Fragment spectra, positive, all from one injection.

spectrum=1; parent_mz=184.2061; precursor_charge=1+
1) 184.2062 (100) "C12H26N+ precursor"
2) 83.0857 (58) "C6H11+"
3) 113.1075 (57)
4) 97.1014 (46) "C7H13+ loss of C5H13N"
5) 111.1170 (14) "C8H15+ loss of C4H11N"
6) 96.0809 (12)
7) 141.1389 (10)
8) 98.0965 (8) "C6H12N+ loss of C6H14"
9) 139.1233 (7)
10) 85.1013 (6) "C6H13+ loss of C6H13N"
11) 124.0758 (5)
12) 152.0703 (3)
13) 110.0601 (3)
14) 81.0701 (3) "C6H9+"
Annotation: C12H26N+; most likely C12H25N as [M+H]+. No structure assigned. Likely class: Organonitrogen compounds. Estimated probability 0.88. RT = 7.6 min.
Chance of each structure for C12H25N [M+H]+: dodec-4-en-1-amine, CCCCCCCC=CCCCN (0.14); cyclododecanamine, NC1CCCCCCCCCCC1 (0.04); none of these (0.82)

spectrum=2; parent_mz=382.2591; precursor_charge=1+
1) 266.2847 (100) "C18H36N+"
2) 284.2950 (96)
3) 95.0857 (81) "C7H11+"
4) 107.0857 (75) "C8H11+"
5) 173.1539 (70) "C10H21O2+"
6) 81.0701 (65) "C6H9+"
7) 305.1776 (59)
8) 93.0700 (56) "C7H9+"
9) 109.1012 (55) "C8H13+"
10) 145.1013 (54)
11) 121.1014 (53) "C9H13+"
12) 105.0700 (53) "C8H9+"
13) 119.0857 (52) "C9H11+"
14) 133.1013 (52)
15) 365.1957 (51)
16) 176.1069 (50) "C11H14NO+"
17) 91.0544 (50) "C7H7+"
18) 147.1170 (47) "C11H15+"
Annotation: Ion formula probably C21H36NO5+. Estimated probability 0.89. RT = 9.6 min

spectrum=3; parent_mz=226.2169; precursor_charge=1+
1) 184.2062 (100) "C12H26N+ loss of C2H2O"
2) 226.2168 (37) "C14H28NO+ precursor"
3) 97.1013 (21) "C7H13+"
4) 83.0857 (16) "C6H11+"
5) 111.1170 (9) "C8H15+"
6) 149.0963 (8)
7) 209.1173 (6)
8) 107.0856 (5) "C8H11+"
Annotation: C14H28NO+; most likely C14H27NO as [M+H]+. No structure assigned. Estimated probability 0.72. RT = 8.1 min

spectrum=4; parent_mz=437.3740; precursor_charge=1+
1) 147.1129 (100) "C6H15N2O2+"
2) 215.1757 (97) "C11H23N2O2+"
3) 81.0701 (58) "C6H9+"
4) 437.3747 (43) "C26H49N2O3+ precursor"
5) 114.0915 (41) "C6H12NO+"
6) 109.0651 (23) "C7H9O+"
7) 130.0862 (21) "C6H12NO2+"
8) 95.0856 (20) "C7H11+"
9) 402.2002 (15)
10) 93.0700 (15) "C7H9+"
11) 197.1651 (13) "C11H21N2O+"
12) 107.0857 (12) "C8H11+"
13) 88.0759 (12) "C4H10NO+"
14) 133.1015 (11)
15) 79.0544 (11) "C6H7+"
16) 137.1324 (11) "C10H17+"
17) 135.0802 (11) "C9H11O+"
18) 121.1011 (10) "C9H13+"
Annotation: Ion formula probably C26H49N2O3+. Another ion of the same compound would help confirm this. Estimated probability 0.88. RT = 7.3 min

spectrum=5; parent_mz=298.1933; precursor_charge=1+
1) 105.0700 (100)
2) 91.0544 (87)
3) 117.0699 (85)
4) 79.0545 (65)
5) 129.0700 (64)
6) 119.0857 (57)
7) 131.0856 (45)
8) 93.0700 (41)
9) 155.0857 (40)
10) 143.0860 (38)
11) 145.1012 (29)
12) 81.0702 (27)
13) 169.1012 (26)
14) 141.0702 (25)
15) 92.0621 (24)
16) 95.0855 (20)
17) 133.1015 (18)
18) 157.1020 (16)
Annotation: Low-mass fragments fit 169.1012 C13H13+, 155.0857 C12H11+, 143.0860 C11H11+, 141.0702 C11H9+, 131.0856 C10H11+, 129.0700 C10H9+, 119.0857 C9H11+, 117.0699 C9H9+, 105.0700 C8H9+, 95.0855 C7H11+, 93.0700 C7H9+, 91.0544 C7H7+, 81.0702 C6H9+, 79.0545 C6H7+. Tentative formulas, best first: C16H29NO2P+ 0.16. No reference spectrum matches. RT = 10.6 min

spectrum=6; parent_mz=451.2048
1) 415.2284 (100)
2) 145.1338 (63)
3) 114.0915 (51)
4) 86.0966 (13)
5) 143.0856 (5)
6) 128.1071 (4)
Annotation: Mass differences fit HCl to 415.2284. Low-mass fragments fit 145.1338 C7H17N2O+, 143.0856 C11H11+, 114.0915 C6H12NO+, 86.0966 C5H12N+. Formula: undetermined. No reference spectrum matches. RT = 8.7 min

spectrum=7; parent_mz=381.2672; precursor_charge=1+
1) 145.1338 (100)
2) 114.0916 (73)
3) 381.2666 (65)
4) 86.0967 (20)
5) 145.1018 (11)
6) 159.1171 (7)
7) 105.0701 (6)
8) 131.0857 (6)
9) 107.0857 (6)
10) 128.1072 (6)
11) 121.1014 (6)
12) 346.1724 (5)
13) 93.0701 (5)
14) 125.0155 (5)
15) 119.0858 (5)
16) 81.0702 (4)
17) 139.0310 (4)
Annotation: Low-mass fragments fit 159.1171 C12H15+, 145.1338 C7H17N2O+, 131.0857 C10H11+, 128.1072 C7H14NO+, 121.1014 C9H13+, 114.0916 C6H12NO+, 107.0857 C8H11+, 105.0701 C8H9+, 93.0701 C7H9+, 86.0967 C5H12N+. Formula: undetermined. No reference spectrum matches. RT = 8.2 min

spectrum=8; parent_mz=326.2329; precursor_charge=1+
1) 155.1068 (100) "C9H15O2+"
2) 294.2064 (45) "C17H28NO3+ loss of CH4O"
3) 149.1327 (34) "C11H17+"
4) 113.0962 (26) "C7H13O+"
5) 309.1699 (24)
6) 291.1593 (21)
7) 266.2121 (19) "C16H28NO2+ loss of C2H4O2"
8) 97.0650 (19) "C6H9O+"
9) 291.1956 (17) "C18H27O3+ loss of H2O + NH3"
10) 184.1698 (16) "C11H22NO+"
11) 245.1541 (14) "C16H21O2+ loss of C2H11NO2"
12) 95.0857 (14) "C7H11+"
13) 277.1438 (13)
14) 231.1383 (12) "C15H19O2+ loss of C3H13NO2"
15) 107.0856 (12) "C8H11+"
16) 263.1645 (12) "C16H23O3+ loss of C2H9NO"
17) 309.1328 (12)
18) 93.0701 (11) "C7H9+"
Annotation: Ion formula C18H32NO4+; adduct and structure open. A better scan would help confirm this. Estimated probability 0.96. RT = 8.0 min

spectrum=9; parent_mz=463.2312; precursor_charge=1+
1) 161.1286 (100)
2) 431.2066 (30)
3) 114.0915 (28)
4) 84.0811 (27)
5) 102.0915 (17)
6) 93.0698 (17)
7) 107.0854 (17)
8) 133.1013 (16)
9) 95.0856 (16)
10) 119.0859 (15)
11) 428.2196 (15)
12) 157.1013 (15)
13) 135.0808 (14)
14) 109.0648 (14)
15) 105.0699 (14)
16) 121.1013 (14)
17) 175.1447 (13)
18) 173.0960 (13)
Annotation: Low-mass fragments fit 161.1286 C7H17N2O2+, 157.1013 C12H13+, 135.0808 C9H11O+, 121.1013 C9H13+, 119.0859 C9H11+, 114.0915 C6H12NO+, 109.0648 C7H9O+, 107.0854 C8H11+, 105.0699 C8H9+, 102.0915 C5H12NO+, 95.0856 C7H11+, 93.0698 C7H9+, 84.0811 C5H10N+. Tentative formulas, best first: C22H27N10O2+ 0.17. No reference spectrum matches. RT = 7.7 min

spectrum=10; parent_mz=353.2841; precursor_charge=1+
1) 109.1014 (100) "C8H13+"
2) 353.2845 (61) "C25H37O+ precursor"
3) 119.0856 (34) "C9H11+"
4) 145.1014 (32)
5) 81.0701 (30) "C6H9+"
6) 95.0857 (30) "C7H11+"
7) 83.0494 (30) "C5H7O+"
8) 147.1169 (29) "C11H15+"
9) 159.1173 (28) "C12H15+"
10) 201.1638 (28) "C15H21+"
11) 107.0858 (25) "C8H11+"
12) 105.0700 (24) "C8H9+"
13) 133.1013 (24)
14) 173.1324 (23) "C13H17+"
15) 93.0700 (23) "C7H9+"
16) 121.1012 (21) "C9H13+"
17) 335.2745 (19) "C25H35+ loss of H2O"
18) 157.1012 (19) "C12H13+"
Annotation: Ion formula C25H37O+; adduct and structure open. A better scan would help confirm this. Estimated probability 0.98. RT = 11.5 min

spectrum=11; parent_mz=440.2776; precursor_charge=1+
1) 184.0735 (100) "C5H15NO4P+"
2) 405.1863 (18)
3) 422.2538 (17)
4) 391.1729 (15)
5) 93.0702 (14) "C7H9+"
6) 377.1947 (13)
7) 121.1012 (12) "C9H13+"
8) 145.1014 (12)
9) 95.0856 (12) "C7H11+"
10) 107.0855 (12) "C8H11+"
11) 161.0961 (11) "C11H13O+"
12) 109.1013 (11) "C8H13+"
13) 387.2195 (11)
14) 423.1987 (11)
15) 86.0965 (10) "C5H12N+"
16) 109.0651 (10) "C7H9O+"
17) 97.0650 (10) "C6H9O+"
18) 95.0492 (10) "C6H7O+"
Annotation: Ion formula probably C20H43NO7P+. Estimated probability 0.56. RT = 8.4 min

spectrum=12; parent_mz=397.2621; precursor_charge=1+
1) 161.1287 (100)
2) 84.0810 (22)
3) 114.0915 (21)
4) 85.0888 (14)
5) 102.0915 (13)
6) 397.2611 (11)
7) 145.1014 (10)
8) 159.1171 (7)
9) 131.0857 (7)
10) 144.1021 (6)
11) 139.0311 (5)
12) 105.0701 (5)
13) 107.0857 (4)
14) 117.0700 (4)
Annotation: Low-mass fragments fit 161.1287 C7H17N2O2+, 159.1171 C12H15+, 144.1021 C7H14NO2+, 131.0857 C10H11+, 114.0915 C6H12NO+, 102.0915 C5H12NO+, 84.0810 C5H10N+. Formula: undetermined. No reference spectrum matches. RT = 8.2 min

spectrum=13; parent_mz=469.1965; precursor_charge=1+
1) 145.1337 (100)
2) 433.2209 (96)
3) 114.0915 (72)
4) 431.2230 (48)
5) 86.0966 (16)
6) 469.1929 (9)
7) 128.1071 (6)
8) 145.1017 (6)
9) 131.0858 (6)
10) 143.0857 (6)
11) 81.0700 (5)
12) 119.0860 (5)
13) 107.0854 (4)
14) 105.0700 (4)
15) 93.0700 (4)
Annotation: Mass differences fit HCl to 433.2209. Low-mass fragments fit 145.1337 C7H17N2O+, 143.0857 C11H11+, 131.0858 C10H11+, 128.1071 C7H14NO+, 114.0915 C6H12NO+, 86.0966 C5H12N+, 81.0700 C6H9+. Tentative formulas, best first: C21H26ClN10O+ 0.12. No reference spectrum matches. RT = 7.3 min

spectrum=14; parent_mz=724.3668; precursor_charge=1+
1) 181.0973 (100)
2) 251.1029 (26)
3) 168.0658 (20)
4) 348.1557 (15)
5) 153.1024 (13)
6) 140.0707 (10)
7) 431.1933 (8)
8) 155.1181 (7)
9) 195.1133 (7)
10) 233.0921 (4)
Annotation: Low-mass fragments fit 168.0658 C8H10NO3+, 155.1181 C8H15N2O+, 153.1024 C8H13N2O+, 140.0707 C7H10NO2+. Formula: undetermined. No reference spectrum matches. RT = 7.9 min

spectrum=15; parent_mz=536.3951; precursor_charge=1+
1) 536.3967 (100) "C31H54NO6+ precursor"
2) 518.3866 (28)
3) 444.3488 (12) "C28H46NO3+ loss of C3H8O3"
4) 95.0858 (8) "C7H11+"
5) 107.0857 (8) "C8H11+"
6) 500.3734 (7) "C31H50NO4+ loss of 2 H2O"
7) 119.0853 (7) "C9H11+"
8) 121.1014 (7) "C9H13+"
9) 324.2540 (7) "C19H34NO3+"
10) 462.3604 (7)
11) 156.1022 (6) "C8H14NO2+"
12) 109.1012 (6) "C8H13+"
13) 93.0701 (6) "C7H9+"
14) 299.0629 (5)
15) 159.1176 (5) "C12H15+"
16) 133.1017 (5)
17) 81.0702 (5) "C6H9+"
18) 135.0808 (5) "C9H11O+"
Annotation: Ion formula C31H54NO6+; adduct and structure open. Estimated probability 0.99. RT = 8.9 min

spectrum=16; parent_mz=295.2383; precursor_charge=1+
1) 295.2385 (100) "C17H31N2O2+ precursor"
2) 84.0446 (44) "C4H6NO+"
3) 83.0858 (21) "C6H11+"
4) 97.1013 (20) "C7H13+"
5) 129.0659 (19) "C5H9N2O2+"
6) 98.0601 (14) "C5H8NO+"
7) 141.0659 (14) "C6H9N2O2+"
8) 250.2168 (12) "C16H28NO+ loss of CH3NO"
9) 133.1013 (6)
10) 111.1169 (6) "C8H15+"
11) 217.1224 (6)
12) 95.0857 (5) "C7H11+"
13) 235.1322 (5)
14) 121.1012 (5) "C9H13+"
15) 277.1442 (5)
16) 267.2437 (5) "C16H31N2O+ loss of CO"
17) 96.0446 (5) "C5H6NO+"
18) 107.0857 (4) "C8H11+"
Annotation: Ion formula probably C17H31N2O2+. Estimated probability 0.60. RT = 7.6 min

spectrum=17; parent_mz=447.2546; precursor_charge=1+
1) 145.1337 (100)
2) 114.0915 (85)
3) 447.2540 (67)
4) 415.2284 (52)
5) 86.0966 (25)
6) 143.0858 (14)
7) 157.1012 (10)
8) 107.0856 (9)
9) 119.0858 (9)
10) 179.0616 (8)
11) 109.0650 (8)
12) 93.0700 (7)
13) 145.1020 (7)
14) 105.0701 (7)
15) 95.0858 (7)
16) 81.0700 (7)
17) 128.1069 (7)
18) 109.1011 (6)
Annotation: Mass differences fit CH4O to 415.2284. Low-mass fragments fit 157.1012 C12H13+, 145.1337 C7H17N2O+, 143.0858 C11H11+, 128.1069 C7H14NO+, 119.0858 C9H11+, 114.0915 C6H12NO+, 109.1011 C8H13+, 109.0650 C7H9O+, 107.0856 C8H11+, 105.0701 C8H9+, 95.0858 C7H11+, 93.0700 C7H9+, 86.0966 C5H12N+, 81.0700 C6H9+. Formula: undetermined. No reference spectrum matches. RT = 7.8 min

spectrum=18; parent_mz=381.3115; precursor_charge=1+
1) 329.2479 (100)
2) 346.2747 (46) "C22H36NO2+ loss of H2O + NH3"
3) 121.1013 (28) "C9H13+"
4) 81.0702 (25) "C6H9+"
5) 159.1171 (25) "C12H15+"
6) 311.2373 (24)
7) 328.2643 (24) "C22H34NO+ loss of 2 H2O + NH3"
8) 95.0857 (24) "C7H11+"
9) 381.3091 (22) "C22H41N2O3+ precursor"
10) 107.0857 (22) "C8H11+"
11) 145.1015 (20)
12) 109.1014 (19) "C8H13+"
13) 93.0700 (19) "C7H9+"
14) 135.1171 (18) "C10H15+"
15) 347.2591 (17)
16) 131.0858 (16) "C10H11+"
17) 133.1014 (15)
18) 105.0699 (15) "C8H9+"
Annotation: Ion formula probably C22H41N2O3+. The call may need more than this one scan. Estimated probability 0.69. RT = 9.2 min

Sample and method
Source given for the study: Ocean Environmental Samples
Acquired on: Q Exactive
Method: Q Exactive
Data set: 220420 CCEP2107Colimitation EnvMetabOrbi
